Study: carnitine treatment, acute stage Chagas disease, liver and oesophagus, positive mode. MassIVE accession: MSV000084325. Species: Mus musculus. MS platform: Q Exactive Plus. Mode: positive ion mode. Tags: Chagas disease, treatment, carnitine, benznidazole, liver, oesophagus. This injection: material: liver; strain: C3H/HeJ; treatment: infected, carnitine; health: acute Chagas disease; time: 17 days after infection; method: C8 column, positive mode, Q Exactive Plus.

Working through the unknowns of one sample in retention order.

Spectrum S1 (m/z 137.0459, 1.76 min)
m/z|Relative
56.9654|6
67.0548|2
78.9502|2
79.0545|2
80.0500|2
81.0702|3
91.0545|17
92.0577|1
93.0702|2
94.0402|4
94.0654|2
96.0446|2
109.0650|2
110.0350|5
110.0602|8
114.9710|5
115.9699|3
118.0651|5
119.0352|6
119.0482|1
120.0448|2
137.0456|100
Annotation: Peaks explained: 119.0352 C5H3N4+, 110.0350 C4H4N3O+, 94.0402 C4H4N3+. Ion C5H5N4O+, likely [M+H]+ of C5H4N4O; structure open.

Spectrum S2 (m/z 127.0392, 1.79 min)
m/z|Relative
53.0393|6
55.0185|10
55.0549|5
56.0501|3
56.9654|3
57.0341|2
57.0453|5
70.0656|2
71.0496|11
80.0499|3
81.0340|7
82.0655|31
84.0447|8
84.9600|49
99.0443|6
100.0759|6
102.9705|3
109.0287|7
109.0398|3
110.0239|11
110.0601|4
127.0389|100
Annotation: Ion formula probably C6H7O3+. This scan alone may not settle the call.

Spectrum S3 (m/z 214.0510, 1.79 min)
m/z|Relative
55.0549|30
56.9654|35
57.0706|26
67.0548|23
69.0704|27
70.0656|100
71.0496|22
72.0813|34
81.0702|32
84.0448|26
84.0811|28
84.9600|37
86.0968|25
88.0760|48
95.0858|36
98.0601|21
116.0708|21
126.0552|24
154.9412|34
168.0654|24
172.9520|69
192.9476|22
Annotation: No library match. No confident formula.

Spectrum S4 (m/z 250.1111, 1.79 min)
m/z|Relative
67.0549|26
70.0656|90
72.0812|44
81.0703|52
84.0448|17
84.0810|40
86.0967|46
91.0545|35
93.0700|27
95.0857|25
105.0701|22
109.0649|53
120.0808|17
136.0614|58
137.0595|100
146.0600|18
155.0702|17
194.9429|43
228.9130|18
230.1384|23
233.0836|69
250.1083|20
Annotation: Ion formula probably C11H16N5S+. This spectrum alone may not be enough to confirm it. (p = 0.67).
Candidates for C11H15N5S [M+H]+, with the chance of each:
- N-(3-methylbut-2-enyl)-2-methylsulfanyl-7H-purin-6-amine, CSc1nc(NCC=C(C)C)c2[nH]cnc2n1 0.21
- not listed 0.79

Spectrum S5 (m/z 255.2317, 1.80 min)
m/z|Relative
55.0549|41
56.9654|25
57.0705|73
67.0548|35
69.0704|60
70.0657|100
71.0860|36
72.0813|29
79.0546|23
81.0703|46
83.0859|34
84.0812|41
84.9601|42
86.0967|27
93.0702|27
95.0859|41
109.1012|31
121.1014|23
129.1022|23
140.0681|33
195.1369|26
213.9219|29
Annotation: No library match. No confident formula. Small ions: 81.0703 C6H9+, 69.0704 C5H9+, 57.0705 C4H9+.

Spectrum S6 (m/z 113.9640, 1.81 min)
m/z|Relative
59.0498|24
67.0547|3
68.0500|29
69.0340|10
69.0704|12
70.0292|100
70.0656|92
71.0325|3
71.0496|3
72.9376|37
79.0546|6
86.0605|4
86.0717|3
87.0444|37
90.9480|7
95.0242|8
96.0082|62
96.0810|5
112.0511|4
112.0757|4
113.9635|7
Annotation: Likely iron adduct ion: FeC2H4NO+. This scan alone may not settle the call. (p = 0.93)

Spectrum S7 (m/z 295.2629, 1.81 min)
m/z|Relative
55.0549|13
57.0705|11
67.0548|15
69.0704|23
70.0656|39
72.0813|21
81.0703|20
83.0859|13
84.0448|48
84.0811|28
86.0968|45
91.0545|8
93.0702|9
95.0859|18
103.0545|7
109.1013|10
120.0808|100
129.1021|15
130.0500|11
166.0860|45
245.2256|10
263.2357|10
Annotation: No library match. No confident formula. Small ions: 86.0968 C5H12N+, 84.0448 C4H6NO+, 70.0656 C4H8N+.

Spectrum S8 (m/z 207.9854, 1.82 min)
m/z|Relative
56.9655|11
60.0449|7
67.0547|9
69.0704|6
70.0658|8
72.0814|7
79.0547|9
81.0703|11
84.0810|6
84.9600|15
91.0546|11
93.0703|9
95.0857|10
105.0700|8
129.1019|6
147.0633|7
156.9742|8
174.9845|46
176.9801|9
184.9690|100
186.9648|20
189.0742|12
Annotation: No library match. No confident formula.
